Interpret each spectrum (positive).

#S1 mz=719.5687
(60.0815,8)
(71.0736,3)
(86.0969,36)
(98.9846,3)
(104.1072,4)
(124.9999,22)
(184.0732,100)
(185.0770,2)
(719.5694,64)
Likely formula C39H79N2O7P ([M+H]+, ion C39H80N2O7P+). Observed at 13.6 min.
Fragment ions: 60.0815: C3H10N+ | 86.0969: C5H12N+ | 124.9999: C2H6O4P+ | 184.0732: C5H15NO4P+ | 719.5694: C39H80N2O7P+ precursor

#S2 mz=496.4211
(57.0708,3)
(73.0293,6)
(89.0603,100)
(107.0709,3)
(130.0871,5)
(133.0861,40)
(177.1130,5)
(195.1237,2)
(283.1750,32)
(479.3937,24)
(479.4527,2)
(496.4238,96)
Likely formula C26H54O7 ([M+NH4]+, ion C26H58NO7+). Observed at 14.2 min.
Possible structures for C26H54O7 [M+NH4]+ (probability): 3,6,9,12,15,18-Hexaoxadotriacontan-1-ol, CCCCCCCCCCCCCCOCCOCCOCCOCCOCCOCCO, p=30% | CCCCCCCCCCCCC(C)OCCOCCOCCOCCOCCOCCO (in silico), p=7% | other, p=63%
Fragment ions: 73.0293: C3H5O2+ | 283.1750: C12H27O7+ | 496.4238: C26H58NO7+ precursor

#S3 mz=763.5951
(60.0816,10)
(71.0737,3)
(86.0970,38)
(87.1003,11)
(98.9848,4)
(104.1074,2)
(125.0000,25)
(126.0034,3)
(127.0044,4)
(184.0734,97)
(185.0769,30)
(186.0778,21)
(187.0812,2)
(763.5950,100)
Best ion formula, uncertain: C41H84N2O8P+. Observed at 14.3 min.
Fragment ions: 60.0816: C3H10N+ | 86.0970: C5H12N+ | 125.0000: C2H6O4P+ | 184.0734: C5H15NO4P+ | 763.5950: C41H84N2O8P+ precursor

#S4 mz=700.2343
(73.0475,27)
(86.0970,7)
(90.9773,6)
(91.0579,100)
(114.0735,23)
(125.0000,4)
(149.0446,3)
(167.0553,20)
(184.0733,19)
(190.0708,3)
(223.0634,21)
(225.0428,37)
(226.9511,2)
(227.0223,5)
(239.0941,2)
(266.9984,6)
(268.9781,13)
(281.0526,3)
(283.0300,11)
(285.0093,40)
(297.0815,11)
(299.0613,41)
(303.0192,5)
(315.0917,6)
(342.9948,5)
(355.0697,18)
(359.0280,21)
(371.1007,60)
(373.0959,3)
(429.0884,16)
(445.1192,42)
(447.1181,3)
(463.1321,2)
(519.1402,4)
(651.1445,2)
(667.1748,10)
Reads as siloxane background ion. Observed at 15.4 min.

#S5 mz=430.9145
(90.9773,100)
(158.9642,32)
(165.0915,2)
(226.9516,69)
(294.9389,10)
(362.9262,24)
Reads as inorganic or metal-containing ion. Observed at 15.4 min.

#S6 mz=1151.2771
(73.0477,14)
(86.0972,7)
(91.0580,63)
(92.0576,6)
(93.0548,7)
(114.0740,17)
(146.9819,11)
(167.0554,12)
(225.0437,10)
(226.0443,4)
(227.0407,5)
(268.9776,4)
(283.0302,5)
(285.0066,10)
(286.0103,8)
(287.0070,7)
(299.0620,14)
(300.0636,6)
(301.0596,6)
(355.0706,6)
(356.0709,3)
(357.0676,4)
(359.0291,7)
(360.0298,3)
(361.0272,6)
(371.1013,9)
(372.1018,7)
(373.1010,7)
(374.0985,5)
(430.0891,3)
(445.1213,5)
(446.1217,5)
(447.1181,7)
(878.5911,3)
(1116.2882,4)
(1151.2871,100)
Unassigned. Observed at 15.4 min.

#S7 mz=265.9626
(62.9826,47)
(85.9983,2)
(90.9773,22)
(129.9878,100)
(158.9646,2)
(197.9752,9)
Reads as inorganic or metal-containing ion. Observed at 15.4 min.

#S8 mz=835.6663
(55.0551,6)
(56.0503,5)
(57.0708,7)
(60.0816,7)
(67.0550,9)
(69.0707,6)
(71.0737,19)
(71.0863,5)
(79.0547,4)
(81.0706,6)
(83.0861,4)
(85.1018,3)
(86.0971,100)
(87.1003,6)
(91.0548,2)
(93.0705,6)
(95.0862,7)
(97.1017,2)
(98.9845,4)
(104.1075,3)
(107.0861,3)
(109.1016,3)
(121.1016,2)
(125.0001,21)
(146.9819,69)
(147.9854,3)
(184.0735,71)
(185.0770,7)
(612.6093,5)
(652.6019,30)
Likely formula C47H93N2O6P ([M+Na]+, ion C47H93N2NaO6P+). Class: Sphingolipids. Observed at 15.6 min.
Fragment ions: 55.0551: C4H7+ | 56.0503: C3H6N+ | 57.0708: C4H9+ | 60.0816: C3H10N+ | 67.0550: C5H7+ | 69.0707: C5H9+ | 71.0863: C5H11+ | 79.0547: C6H7+ | 81.0706: C6H9+ | 86.0971: C5H12N+ | 93.0705: C7H9+ | 95.0862: C7H11+ | 146.9819: C2H5NaO4P+ | 652.6019: C42H79NNaO2+

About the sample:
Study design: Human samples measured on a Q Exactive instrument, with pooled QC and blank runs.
Method: Q Exactive
Run type: blank
Data set: data grenoble-08-06-2020-blabla
Accession: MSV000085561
